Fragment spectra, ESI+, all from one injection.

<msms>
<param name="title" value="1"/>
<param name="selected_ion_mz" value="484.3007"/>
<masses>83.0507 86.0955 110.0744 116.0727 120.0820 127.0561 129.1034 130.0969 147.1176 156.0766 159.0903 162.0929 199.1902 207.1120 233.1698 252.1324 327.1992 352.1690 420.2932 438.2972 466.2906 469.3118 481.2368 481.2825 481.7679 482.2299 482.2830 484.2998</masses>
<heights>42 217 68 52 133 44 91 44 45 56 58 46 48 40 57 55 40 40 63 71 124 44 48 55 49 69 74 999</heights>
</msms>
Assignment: Losses from the precursor: H2O to 466.2906, CH2O2 to 438.2972. Low-mass fragments fit 116.0727 C5H10NO2+, 86.0955 C5H12N+. Possible markers: 86.0955 (leucine or isoleucine immonium). Ranked ion formulas (unconfirmed): C28H42N3O2S+ 0.15. Eluted at 219 s.

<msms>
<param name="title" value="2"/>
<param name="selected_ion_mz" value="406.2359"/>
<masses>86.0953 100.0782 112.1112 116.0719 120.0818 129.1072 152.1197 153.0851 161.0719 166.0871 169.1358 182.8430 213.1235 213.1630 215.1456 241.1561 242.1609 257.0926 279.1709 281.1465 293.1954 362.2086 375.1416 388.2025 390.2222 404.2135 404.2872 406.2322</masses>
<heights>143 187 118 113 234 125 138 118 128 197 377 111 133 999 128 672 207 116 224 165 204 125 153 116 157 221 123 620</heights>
<assignment>"C5H12N+" "C5H10NO+" "C7H14N+" "C5H10NO2+" "C8H10N+" "" "C8H14N3+" "" "C9H9N2O+" "C9H12NO2+" "C9H17N2O+" "" "C10H17N2O3+" "" "C15H19O+" "C12H21N2O3+" "" "" "C15H23N2O3+" "" "" "C19H28N3O4+ (loss of C2H4O)" "" "" "" "" "" "precursor"</assignment>
</msms>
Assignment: Best ion formula, uncertain: C21H32N3O5+. Estimated probability 0.59. Eluted at 220 s.

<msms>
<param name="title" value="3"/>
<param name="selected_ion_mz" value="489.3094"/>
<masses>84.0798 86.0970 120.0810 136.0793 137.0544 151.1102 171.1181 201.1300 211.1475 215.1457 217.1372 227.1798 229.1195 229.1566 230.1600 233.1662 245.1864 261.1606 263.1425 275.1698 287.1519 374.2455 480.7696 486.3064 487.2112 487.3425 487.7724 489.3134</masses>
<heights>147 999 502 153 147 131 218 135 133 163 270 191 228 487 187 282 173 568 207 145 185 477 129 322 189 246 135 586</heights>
<assignment>"C5H10N+" "C5H12N+" "C8H10N+" "" "" "C5H15N2O3+" "C13H15+" "C14H17O+" "" "C15H19O+" "C13H17N2O+" "C17H23+" "C10H17N2O4+" "C11H21N2O3+" "" "C14H21N2O+" "C12H25N2O3+" "C15H21N2O2+" "" "C11H23N4O4+" "C15H19N4O2+" "C21H32N3O3+" "" "" "" "" "" "precursor"</assignment>
</msms>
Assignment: Best ion formula, uncertain: C26H41N4O5+. Estimated probability 0.61. Eluted at 220 s.

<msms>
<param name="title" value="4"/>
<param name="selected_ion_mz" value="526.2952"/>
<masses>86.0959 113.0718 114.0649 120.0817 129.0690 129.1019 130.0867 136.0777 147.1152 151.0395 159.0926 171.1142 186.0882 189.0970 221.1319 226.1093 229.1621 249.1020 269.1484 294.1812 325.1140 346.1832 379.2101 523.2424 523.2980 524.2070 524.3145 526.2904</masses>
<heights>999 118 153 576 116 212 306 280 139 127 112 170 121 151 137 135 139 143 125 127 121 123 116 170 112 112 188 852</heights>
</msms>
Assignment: Low-mass fragments fit 86.0959 C5H12N+. Possible markers: 86.0959 (leucine or isoleucine immonium). Eluted at 223 s.

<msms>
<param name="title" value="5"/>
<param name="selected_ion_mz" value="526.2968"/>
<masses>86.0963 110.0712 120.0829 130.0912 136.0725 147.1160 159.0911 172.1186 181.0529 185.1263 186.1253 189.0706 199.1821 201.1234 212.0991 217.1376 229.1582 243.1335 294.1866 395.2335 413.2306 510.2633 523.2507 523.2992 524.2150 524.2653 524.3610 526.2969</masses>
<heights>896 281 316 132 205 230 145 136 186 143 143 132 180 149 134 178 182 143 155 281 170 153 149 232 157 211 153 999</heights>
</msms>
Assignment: Low-mass fragments fit 86.0963 C5H12N+. Possible markers: 86.0963 (leucine or isoleucine immonium). Eluted at 225 s.

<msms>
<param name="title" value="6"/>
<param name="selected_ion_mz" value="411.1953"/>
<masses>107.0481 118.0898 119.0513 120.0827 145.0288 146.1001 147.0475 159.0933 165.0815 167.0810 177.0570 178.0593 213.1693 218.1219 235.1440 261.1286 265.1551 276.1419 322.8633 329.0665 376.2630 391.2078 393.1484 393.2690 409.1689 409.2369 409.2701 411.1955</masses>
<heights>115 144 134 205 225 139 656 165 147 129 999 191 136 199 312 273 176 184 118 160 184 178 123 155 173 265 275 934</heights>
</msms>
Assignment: Best ion formula, uncertain: C23H27N2O5+. Eluted at 236 s.

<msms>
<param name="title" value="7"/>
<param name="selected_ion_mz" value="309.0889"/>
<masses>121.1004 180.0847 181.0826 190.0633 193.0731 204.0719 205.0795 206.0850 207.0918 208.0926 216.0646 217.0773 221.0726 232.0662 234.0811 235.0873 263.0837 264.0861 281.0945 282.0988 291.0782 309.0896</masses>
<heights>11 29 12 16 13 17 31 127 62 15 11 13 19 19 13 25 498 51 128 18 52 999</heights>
<assignment>"" "" "" "" "" "" "C14H9N2+" "" "C14H11N2+" "" "" "" "" "" "" "C15H11N2O+ (loss of C2H2O3)" "C16H11N2O2+ (loss of CH2O2)" "" "C16H13N2O3+ (loss of CO)" "" "C17H11N2O3+ (loss of H2O)" "precursor"</assignment>
</msms>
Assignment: [M+H]+ of C17H12N2O4, probably Flazin, O=C(O)c1cc2c([nH]c3ccccc32)c(-c2ccc(CO)o2)n1. Likely class: Harmala alkaloids. Estimated probability 0.80. Eluted at 236 s.
Structure candidates for C17H12N2O4 [M+H]+, most likely first: 0.80 Flazin, O=C(O)c1cc2c([nH]c3ccccc32)c(-c2ccc(CO)o2)n1; 0.20 something else

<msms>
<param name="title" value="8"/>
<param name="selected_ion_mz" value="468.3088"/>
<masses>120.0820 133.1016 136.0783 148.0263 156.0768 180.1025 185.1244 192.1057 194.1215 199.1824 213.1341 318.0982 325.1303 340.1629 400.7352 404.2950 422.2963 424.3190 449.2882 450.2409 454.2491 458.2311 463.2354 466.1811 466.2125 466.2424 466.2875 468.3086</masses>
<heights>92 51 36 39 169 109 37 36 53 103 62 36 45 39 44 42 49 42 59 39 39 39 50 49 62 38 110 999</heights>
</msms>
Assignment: Best ion formula, uncertain: C24H42N3O6+. A better scan would help confirm this. Eluted at 241 s.

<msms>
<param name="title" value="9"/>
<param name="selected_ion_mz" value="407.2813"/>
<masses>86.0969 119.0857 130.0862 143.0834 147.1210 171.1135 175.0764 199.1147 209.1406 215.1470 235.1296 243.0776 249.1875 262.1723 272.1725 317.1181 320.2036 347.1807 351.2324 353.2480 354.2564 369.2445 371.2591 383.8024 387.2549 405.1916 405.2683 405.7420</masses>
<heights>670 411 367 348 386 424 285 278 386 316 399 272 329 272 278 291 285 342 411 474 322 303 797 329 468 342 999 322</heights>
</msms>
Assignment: Losses from the precursor: 2 H2O to 371.2591, 3 H2O to 353.2480. Low-mass fragments fit 86.0969 C5H12N+. Possible markers: 86.0969 (leucine or isoleucine immonium). Eluted at 241 s.

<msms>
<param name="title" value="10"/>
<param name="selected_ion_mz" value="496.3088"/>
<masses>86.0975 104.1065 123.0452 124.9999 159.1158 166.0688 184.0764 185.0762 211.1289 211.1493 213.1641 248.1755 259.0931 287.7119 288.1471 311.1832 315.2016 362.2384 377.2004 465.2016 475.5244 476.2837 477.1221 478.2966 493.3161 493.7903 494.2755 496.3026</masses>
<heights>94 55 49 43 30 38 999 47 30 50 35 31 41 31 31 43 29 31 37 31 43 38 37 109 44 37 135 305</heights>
<assignment>"C5H12N+" "C5H14NO+" "C7H7O2+" "C2H6O4P+" "" "" "" "" "" "" "" "" "C8H20O7P+" "" "" "" "" "" "" "" "" "" "" "C23H45NO7P+ (loss of H2O)" "" "" "" "precursor"</assignment>
</msms>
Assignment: Tentatively the lipid PC 15:0 (C23H47NO8P, [M]+). Estimated probability 0.58. Eluted at 242 s.

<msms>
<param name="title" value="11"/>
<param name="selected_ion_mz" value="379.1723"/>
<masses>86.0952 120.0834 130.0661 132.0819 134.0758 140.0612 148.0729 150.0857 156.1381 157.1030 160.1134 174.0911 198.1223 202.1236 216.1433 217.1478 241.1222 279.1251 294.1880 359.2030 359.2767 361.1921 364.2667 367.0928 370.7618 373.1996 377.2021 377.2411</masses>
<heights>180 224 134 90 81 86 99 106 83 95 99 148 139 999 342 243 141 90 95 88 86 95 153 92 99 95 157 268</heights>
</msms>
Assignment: Low-mass fragments fit 86.0952 C5H12N+. Possible markers: 86.0952 (leucine or isoleucine immonium). Eluted at 244 s.

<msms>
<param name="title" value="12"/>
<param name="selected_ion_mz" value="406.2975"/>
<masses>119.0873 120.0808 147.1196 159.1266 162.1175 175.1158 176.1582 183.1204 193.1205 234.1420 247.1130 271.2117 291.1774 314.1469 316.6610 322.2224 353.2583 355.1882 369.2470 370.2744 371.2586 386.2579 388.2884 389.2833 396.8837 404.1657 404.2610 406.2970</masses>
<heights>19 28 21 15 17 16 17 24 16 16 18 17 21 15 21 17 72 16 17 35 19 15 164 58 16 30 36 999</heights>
<assignment>"C9H11+" "C8H10N+" "C11H15+" "" "" "" "" "" "" "" "" "" "" "" "" "" "" "" "" "C24H36NO2+ (loss of 2 H2O)" "C24H35O3+ (loss of H2O + NH3)" "" "C24H38NO3+ (loss of H2O)" "" "" "" "" "precursor"</assignment>
</msms>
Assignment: Best ion formula, uncertain: C24H40NO4+. Estimated probability 0.79. Eluted at 246 s.
Structure candidates for C24H39NO4 [M+H]+, most likely first: 0.20 CC(CCC(=O)O)C1CCC2C3NC(=O)CC4CC(O)CCC4(C)C3CCC12C; 0.18 CC(CCC(=O)O)C1CCC2C3C(=NO)CC4CC(O)CCC4(C)C3CCC12C; 0.10 CC(CCC(=O)O)C1CCC2C3CCC4CC(O)CCC4(C)C3CC(=O)NC12C; 0.52 something else

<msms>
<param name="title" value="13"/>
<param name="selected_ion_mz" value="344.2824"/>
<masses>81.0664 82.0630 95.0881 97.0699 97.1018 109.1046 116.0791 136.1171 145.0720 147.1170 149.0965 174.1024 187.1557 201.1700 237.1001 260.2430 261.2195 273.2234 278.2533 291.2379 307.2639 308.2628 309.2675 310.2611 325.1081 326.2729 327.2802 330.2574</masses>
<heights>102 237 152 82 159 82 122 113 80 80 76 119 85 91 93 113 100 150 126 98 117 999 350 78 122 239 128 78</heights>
<assignment>"" "" "" "" "C7H13+" "" "" "" "" "C11H15+" "C10H13O+" "" "" "" "" "" "" "C19H29O+ (loss of H9NO3)" "" "" "" "C19H34NO2+ (loss of 2 H2O)" "" "" "" "C19H36NO3+ (loss of H2O)" "" ""</assignment>
</msms>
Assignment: Best ion formula, uncertain: C19H38NO4+. Estimated probability 0.89. Eluted at 247 s.

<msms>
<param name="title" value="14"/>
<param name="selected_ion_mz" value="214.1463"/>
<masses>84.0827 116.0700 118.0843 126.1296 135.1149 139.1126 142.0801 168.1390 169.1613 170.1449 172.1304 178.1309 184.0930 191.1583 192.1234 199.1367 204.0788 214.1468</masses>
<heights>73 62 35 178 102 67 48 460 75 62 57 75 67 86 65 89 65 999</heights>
<assignment>"C5H10N+" "C5H10NO2+ (loss of C6H10O)" "" "C8H16N+ (loss of C3H4O3)" "" "C9H15O+ (loss of C2H5NO2)" "" "C10H18NO+ (loss of CH2O2)" "" "" "" "" "" "" "" "" "" "precursor"</assignment>
</msms>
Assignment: Best ion formula, uncertain: C11H20NO3+. Estimated probability 0.60. Eluted at 248 s.

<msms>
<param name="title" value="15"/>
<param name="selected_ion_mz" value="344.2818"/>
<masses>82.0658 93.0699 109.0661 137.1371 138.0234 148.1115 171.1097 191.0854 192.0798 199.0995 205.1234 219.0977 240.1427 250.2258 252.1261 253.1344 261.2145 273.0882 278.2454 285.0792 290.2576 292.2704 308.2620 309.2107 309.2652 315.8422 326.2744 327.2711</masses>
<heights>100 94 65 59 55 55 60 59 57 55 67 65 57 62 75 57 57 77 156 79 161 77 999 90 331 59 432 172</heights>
<assignment>"C5H8N+" "C7H9+" "C7H9O+" "" "" "C10H14N+" "" "" "" "" "" "" "" "" "" "" "" "" "" "" "" "" "C19H34NO2+ (loss of 2 H2O)" "" "" "" "C19H36NO3+ (loss of H2O)" ""</assignment>
</msms>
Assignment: Best ion formula, uncertain: C19H38NO4+. Estimated probability 0.90. Eluted at 248 s.

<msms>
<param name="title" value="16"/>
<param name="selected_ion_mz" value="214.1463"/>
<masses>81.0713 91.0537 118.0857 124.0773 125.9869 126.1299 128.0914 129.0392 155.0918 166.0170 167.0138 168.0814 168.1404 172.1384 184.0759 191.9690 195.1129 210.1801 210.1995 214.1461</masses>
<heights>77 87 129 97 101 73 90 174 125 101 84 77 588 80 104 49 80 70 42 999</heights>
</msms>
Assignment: Best ion formula, uncertain: C11H20NO3+. A better scan would help confirm this. Eluted at 249 s.

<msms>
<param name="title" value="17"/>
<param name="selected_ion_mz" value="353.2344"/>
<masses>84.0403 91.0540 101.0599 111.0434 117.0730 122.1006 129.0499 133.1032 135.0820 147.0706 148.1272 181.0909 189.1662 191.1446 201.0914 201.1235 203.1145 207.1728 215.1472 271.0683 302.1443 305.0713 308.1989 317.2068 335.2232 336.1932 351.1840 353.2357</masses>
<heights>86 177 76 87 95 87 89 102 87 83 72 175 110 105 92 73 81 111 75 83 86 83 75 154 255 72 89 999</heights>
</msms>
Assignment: Best ion formula, uncertain: C20H33O5+. Eluted at 250 s.

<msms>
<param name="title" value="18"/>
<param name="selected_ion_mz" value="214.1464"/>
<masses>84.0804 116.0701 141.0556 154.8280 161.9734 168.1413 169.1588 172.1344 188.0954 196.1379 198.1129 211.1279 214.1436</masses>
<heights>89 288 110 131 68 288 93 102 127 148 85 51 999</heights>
<assignment>"C5H10N+" "C5H10NO2+ (loss of C6H10O)" "C7H9O3+ (loss of C4H11N)" "" "" "C10H18NO+ (loss of CH2O2)" "" "C9H18NO2+ (loss of C2H2O)" "" "" "C10H16NO3+ (loss of CH4)" "" "precursor"</assignment>
</msms>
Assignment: Best ion formula, uncertain: C11H20NO3+. Estimated probability 0.79. Eluted at 250 s.

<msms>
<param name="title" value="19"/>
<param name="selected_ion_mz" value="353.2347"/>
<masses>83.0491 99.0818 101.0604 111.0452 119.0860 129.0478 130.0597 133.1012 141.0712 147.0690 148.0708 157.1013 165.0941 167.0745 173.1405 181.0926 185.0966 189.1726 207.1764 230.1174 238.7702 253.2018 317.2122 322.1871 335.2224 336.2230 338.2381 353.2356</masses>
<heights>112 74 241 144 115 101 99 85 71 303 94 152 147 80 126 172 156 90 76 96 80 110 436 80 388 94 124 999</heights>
<assignment>"C5H7O+" "C6H11O+" "C5H9O2+" "C6H7O2+" "C9H11+" "" "" "C10H13+" "C11H9+" "" "" "C12H13+" "" "" "" "" "C13H13O+" "" "C14H23O+" "" "" "" "C20H29O3+ (loss of 2 H2O)" "" "C20H31O4+ (loss of H2O)" "" "" "precursor"</assignment>
</msms>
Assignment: Likely formula C20H32O5 ([M+H]+, ion C20H33O5+). Estimated probability 0.89. Eluted at 252 s.
Structure candidates for C20H32O5 [M+H]+, most likely first: 0.35 Prostaglandin H2, CCCCCC(O)C=CC1C2CC(OO2)C1CC=CCCCC(=O)O; 0.65 something else

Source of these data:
Sample origin: Mus musculus
Acquired on: maXis
Sample metadata: strain: C57Bl/6; material: feces; extract: ethanol-water (9:1); health: obese, CD8KO; genotype: Cd8a knockout; antibiotics: none; time: 11 months; treatment: normal chow diet; method: reverse phase C18, ESI positive, maXis Impact HD
Study: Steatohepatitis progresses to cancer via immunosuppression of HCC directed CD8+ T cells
